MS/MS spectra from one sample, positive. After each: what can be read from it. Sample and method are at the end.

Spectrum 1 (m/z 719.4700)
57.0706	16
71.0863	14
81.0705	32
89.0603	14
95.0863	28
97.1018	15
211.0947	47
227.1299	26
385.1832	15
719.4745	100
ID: Tentative composition C39H68NaO10+. Eluted at 5.8 min.
Peak formulas, by exact mass: 719.4745 C39H68NaO10+ precursor; 211.0947 C9H16NaO4+; 97.1018 C7H13+; 95.0863 C7H11+; 81.0705 C6H9+; 71.0863 C5H11+; 57.0706 C4H9+

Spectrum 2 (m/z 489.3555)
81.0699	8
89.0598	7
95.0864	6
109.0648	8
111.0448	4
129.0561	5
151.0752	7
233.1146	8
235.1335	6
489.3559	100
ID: C28H50NaO5+; most likely C28H50O5 as [M+Na]+. No structure assigned. This scan alone may not settle the call. (p = 0.80). Eluted at 5.8 min.
Peak formulas, by exact mass: 489.3559 C28H50NaO5+ precursor; 235.1335 C14H19O3+; 233.1146 C12H18NaO3+; 151.0752 C9H11O2+; 111.0448 C6H7O2+; 109.0648 C7H9O+; 95.0864 C7H11+; 81.0699 C6H9+

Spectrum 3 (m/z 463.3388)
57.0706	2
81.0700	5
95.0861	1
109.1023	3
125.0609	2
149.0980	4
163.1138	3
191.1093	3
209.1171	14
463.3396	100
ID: Small ions: 109.1023 C8H13+, 95.0861 C7H11+, 81.0700 C6H9+, 57.0706 C4H9+. Eluted at 5.8 min.

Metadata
Organism or sample type: Homo sapiens
MS platform: Q Exactive
Preparation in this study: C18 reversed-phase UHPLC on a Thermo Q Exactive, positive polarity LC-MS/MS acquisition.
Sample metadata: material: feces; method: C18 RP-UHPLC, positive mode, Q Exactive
Study: ONR HumanStudy
Repository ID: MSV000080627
